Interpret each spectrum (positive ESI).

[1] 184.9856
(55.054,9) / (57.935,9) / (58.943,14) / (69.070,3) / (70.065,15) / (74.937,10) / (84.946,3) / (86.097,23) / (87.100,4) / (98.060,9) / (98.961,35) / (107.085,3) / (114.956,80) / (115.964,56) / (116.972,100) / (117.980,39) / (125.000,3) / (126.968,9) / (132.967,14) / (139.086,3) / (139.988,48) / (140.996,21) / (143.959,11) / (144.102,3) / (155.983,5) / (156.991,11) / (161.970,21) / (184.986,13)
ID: Reads as inorganic or metal-containing ion. (p = 0.80). Retention time: 5.6 min.

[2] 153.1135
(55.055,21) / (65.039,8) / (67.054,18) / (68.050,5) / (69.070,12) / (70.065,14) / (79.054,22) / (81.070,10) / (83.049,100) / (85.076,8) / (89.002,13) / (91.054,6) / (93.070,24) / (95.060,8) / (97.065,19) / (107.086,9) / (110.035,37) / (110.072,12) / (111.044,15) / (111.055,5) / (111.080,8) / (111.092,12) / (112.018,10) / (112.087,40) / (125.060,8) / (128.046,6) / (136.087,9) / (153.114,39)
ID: Ion formula C7H13N4+; adduct and structure open. Retention time: 5.6 min.

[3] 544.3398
(60.081,14) = C3H10N+ / (71.073,7) / (86.096,52) = C5H12N+ / (98.984,3) / (104.107,85) = C5H14NO+ / (125.000,27) = C2H6O4P+ / (146.982,4) / (184.073,100) = C5H15NO4P+ / (485.261,8) / (544.338,23) = C28H51NO7P+ precursor
ID: Tentatively the lipid LPC 20:4 (C28H50NO7P, [M+H]+). (p = 0.62). Retention time: 5.6 min.

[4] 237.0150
(61.011,59) = C2H5S+ / (81.070,3) / (86.006,20) = C3H4NS+ / (152.017,43) = C7H6NOS+ / (164.017,3) = C8H6NOS+ / (177.012,79) = C8H5N2OS+ / (191.027,9) = C9H7N2OS+ / (193.973,10) / (237.016,100) = C10H9N2OS2+ precursor
ID: [M+H]+ of C10H8N2OS2; best candidate, uncertain: 2-(4,5-dihydro-1,3-thiazol-2-yl)-1,3-benzothiazol-6-ol, Oc1ccc2nc(C3=NCCS3)sc2c1. Class: Benzothiazoles. (p = 0.52). Retention time: 5.7 min.
Candidates for C10H8N2OS2 [M+H]+, with the chance of each: 2-(4,5-dihydro-1,3-thiazol-2-yl)-1,3-benzothiazol-6-ol, Oc1ccc2nc(C3=NCCS3)sc2c1 52% | 2-(4,5-dihydro-1,3-thiazol-2-yl)-1,2-benzothiazol-3-one, O=c1c2ccccc2sn1C1=NCCS1 4% | 2-(4,5-dihydro-1,3-thiazol-2-yl)-1,3-benzothiazol-4-ol, Oc1cccc2sc(C3=NCCS3)nc12 4% | none of these 40%

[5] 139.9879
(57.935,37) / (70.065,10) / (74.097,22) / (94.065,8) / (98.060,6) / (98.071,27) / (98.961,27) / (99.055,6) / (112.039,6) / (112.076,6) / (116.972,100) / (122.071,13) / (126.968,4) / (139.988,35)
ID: Reads as inorganic or metal-containing ion. This scan alone may not settle the call. (p = 0.78). Retention time: 5.7 min.

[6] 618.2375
(70.065,3) / (86.096,3) / (104.107,4) / (148.004,100) / (359.234,8) / (395.256,27) / (484.246,13) / (502.258,25) / (520.271,45) = C26H43NNaO6S+ / (538.279,11) = C26H45NNaO7S+
ID: Tentatively 3-Sulfocholyltaurine, CC(CCC(=O)NCCS(=O)(=O)O)C1CCC2C3C(O)CC4CC(OS(=O)(=O)O)CCC4(C)C3CC(O)C12C or a related isomer (C26H45NO10S2, [M+Na]+). Class: Steroids and steroid derivatives. (p = 0.52). Retention time: 5.7 min.
Candidates for C26H45NO10S2 [M+Na]+, with the chance of each: 3-Sulfocholyltaurine, CC(CCC(=O)NCCS(=O)(=O)O)C1CCC2C3C(O)CC4CC(OS(=O)(=O)O)CCC4(C)C3CC(O)C12C 11% | CC(CCC(=O)NCCS(=O)(=O)O)C1CCC2C3C(OS(=O)(=O)O)CC4CC(O)CCC4(C)C3CC(O)C12C 9% | CC(CCC(=O)NCCS(=O)(=O)O)C1CCC2C3C(OS(=O)(=O)O)C(O)C4CC(O)CCC4(C)C3CCC12C 7% | none of these 73%

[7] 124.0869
(68.050,2) = C4H6N+ / (69.045,1) / (78.034,2) = C5H4N+ / (80.050,14) = C5H6N+ / (81.045,2) = C4H5N2+ / (81.053,2) / (83.060,11) = C4H7N2+ / (96.044,24) / (96.081,2) / (97.039,1) / (97.048,1) / (107.061,5) = C6H7N2+ / (112.039,1) / (124.087,100) = C6H10N3+ precursor
ID: Ion formula C6H10N3+; adduct and structure open. (p = 1.00). Retention time: 5.7 min.

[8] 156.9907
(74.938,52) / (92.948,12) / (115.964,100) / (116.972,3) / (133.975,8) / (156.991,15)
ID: Reads as inorganic or metal-containing ion. (p = 0.80). Retention time: 5.7 min.

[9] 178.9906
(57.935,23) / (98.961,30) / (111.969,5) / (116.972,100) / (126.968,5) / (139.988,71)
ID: Reads as inorganic or metal-containing ion. This scan alone may not settle the call. (p = 0.78). Retention time: 5.8 min.

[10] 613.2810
(70.065,9) = C4H8N+ / (81.070,9) = C6H9+ / (86.096,8) = C5H12N+ / (91.054,5) = C7H7+ / (93.070,5) = C7H9+ / (95.085,9) = C7H11+ / (105.070,5) = C8H9+ / (107.085,11) = C8H11+ / (119.086,9) = C9H11+ / (126.022,69) = C2H8NO3S+ / (133.102,6) = C10H13+ / (145.102,11) = C11H13+ / (157.102,10) = C12H13+ / (159.117,15) = C12H15+ / (171.117,5) = C13H15+ / (183.117,5) = C14H15+ / (185.132,13) = C14H17+ / (199.149,14) = C15H19+ / (208.064,15) = C7H14NO4S+ / (209.133,21) = C16H17+ / (213.164,13) = C16H21+ / (227.143,21) = C16H19O+ / (319.243,22) / (337.252,37) / (462.267,100) / (480.278,54) / (498.287,33) / (516.296,14)
ID: Ion formula C26H49N2O10S2+; adduct and structure open. Class: Steroids and steroid derivatives. (p = 0.97). Retention time: 5.8 min.

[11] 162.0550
(56.050,4) / (74.060,1) / (79.054,1) = C6H7+ / (84.044,20) / (88.039,1) / (89.038,1) = C7H5+ / (91.054,2) = C7H7+ / (98.060,2) / (102.055,1) / (106.065,4) = C7H8N+ / (107.049,2) = C7H7O+ / (116.049,13) = C8H6N+ / (116.071,10) / (116.972,1) / (118.065,1) / (120.081,1) / (130.050,5) / (134.060,18) = C8H8NO+ / (134.081,1) / (144.044,11) = C9H6NO+ / (145.049,2) / (162.055,100) = C9H8NO2+ precursor
ID: Ion C9H8NO2+, likely [M+H]+ of C9H7NO2; structure open. (p = 0.89). Retention time: 5.8 min.
Candidates for C9H7NO2 [M+H]+, with the chance of each: 2,8-Quinolinediol, O=c1ccc2cccc(O)c2[nH]1 8% | Quinoline-4,8-diol, Oc1ccnc2c(O)cccc12 8% | 3-hydroxy-1H-quinolin-2-one, O=c1[nH]c2ccccc2cc1O 4% | 4,6-Dihydroxyquinoline, O=c1cc[nH]c2ccc(O)cc12 4% | 1,5-isoquinolinediol, O=c1[nH]ccc2c(O)cccc12 3% | none of these 73%

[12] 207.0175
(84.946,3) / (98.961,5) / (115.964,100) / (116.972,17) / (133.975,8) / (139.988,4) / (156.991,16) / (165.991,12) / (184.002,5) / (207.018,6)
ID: Reads as inorganic or metal-containing ion. (p = 0.80). Retention time: 5.8 min.

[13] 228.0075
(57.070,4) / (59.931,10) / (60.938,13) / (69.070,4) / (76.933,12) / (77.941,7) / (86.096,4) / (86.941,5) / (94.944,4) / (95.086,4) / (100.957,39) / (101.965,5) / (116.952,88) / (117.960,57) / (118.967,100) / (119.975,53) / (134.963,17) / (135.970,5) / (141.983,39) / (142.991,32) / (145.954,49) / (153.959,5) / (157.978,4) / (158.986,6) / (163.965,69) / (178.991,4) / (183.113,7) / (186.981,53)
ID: Reads as inorganic or metal-containing ion. (p = 0.80). Retention time: 5.8 min.

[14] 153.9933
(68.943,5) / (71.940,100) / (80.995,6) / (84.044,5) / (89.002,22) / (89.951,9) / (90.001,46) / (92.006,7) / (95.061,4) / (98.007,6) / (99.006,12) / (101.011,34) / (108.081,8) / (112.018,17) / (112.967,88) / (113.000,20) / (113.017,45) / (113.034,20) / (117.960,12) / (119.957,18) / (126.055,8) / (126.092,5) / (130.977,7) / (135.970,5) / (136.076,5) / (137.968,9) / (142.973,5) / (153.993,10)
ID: Reads as inorganic or metal-containing ion. This scan alone may not settle the call. (p = 0.78). Retention time: 5.8 min.

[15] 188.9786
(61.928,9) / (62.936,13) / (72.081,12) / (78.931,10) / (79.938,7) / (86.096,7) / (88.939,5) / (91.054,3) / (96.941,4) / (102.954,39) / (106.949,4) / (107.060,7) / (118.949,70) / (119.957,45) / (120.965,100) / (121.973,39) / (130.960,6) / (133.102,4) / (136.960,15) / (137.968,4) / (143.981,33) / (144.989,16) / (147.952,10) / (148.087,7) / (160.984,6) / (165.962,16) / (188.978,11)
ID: Reads as inorganic or metal-containing ion. (p = 0.80). Retention time: 5.8 min.

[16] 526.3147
(55.055,5) = C4H7+ / (57.034,7) = C3H5O+ / (57.070,31) = C4H9+ / (60.045,16) = C2H6NO+ / (67.054,8) = C5H7+ / (69.070,6) = C5H9+ / (70.029,5) = C3H4NO+ / (70.065,3) / (71.086,22) = C5H11+ / (81.070,11) = C6H9+ / (83.086,7) = C6H11+ / (84.081,3) / (85.101,12) = C6H13+ / (86.096,9) = C5H12N+ / (88.039,75) = C3H6NO2+ / (95.086,13) = C7H11+ / (97.101,5) = C7H13+ / (98.984,36) = H4O4P+ / (104.107,12) = C5H14NO+ / (106.050,30) = C3H8NO3+ / (109.101,5) = C8H13+ / (155.010,28) = C3H8O5P+ / (173.021,5) = C3H10O6P+ / (184.074,10) = C5H15NO4P+ / (185.076,4) / (341.305,100) = C21H41O3+ / (354.299,10) = C21H40NO3+ / (421.272,16) = C21H42O6P+
ID: Tentatively the lipid LPS 18:0 (C24H48NO9P, [M+H]+). (p = 0.70). Retention time: 5.8 min.

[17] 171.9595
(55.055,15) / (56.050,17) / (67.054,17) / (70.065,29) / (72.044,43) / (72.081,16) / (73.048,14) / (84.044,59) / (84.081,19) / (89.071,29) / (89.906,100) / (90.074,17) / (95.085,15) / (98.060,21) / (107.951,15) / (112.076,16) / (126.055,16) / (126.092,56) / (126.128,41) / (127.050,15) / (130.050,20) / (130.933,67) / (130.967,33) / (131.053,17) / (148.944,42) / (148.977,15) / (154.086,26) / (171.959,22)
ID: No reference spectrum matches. No confident formula. Retention time: 5.9 min.

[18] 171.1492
(55.055,22) = C4H7+ / (69.070,4) = C5H9+ / (72.044,91) = C3H6NO+ / (72.081,7) = C4H10N+ / (83.086,23) = C6H11+ / (84.044,70) = C4H6NO+ / (86.096,8) = C5H12N+ / (88.908,8) / (89.071,80) = C3H9N2O+ / (93.058,4) / (94.061,3) / (126.055,5) / (126.091,4) = C7H12NO+ / (129.935,9) / (130.050,50) / (147.945,6) / (171.149,100) = C9H19N2O+ precursor
ID: Tentatively 3-Cyclohexyl-1,1-dimethylurea, CN(C)C(=O)NC1CCCCC1 or a related isomer (C9H18N2O, [M+H]+). (p = 0.50). Retention time: 5.9 min.
Candidates for C9H18N2O [M+H]+, with the chance of each: 3-Cyclohexyl-1,1-dimethylurea, CN(C)C(=O)NC1CCCCC1 45% | none of these 55%

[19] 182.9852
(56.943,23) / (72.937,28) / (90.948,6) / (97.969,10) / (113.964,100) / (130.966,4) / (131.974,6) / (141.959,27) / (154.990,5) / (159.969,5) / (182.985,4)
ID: Reads as inorganic or metal-containing ion. (p = 0.80). Retention time: 5.9 min.

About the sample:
Sample origin: Mus musculus
MS platform: Q Exactive
Material: large intestine tissue
Health: Chagas disease
Time: 89 days post infection
Method: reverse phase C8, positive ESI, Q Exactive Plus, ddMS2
Treatment: Trypanosoma cruzi infection
Setting: 5 cm from anus
Project: Mice GIMap Large-Intestine Positive
MassIVE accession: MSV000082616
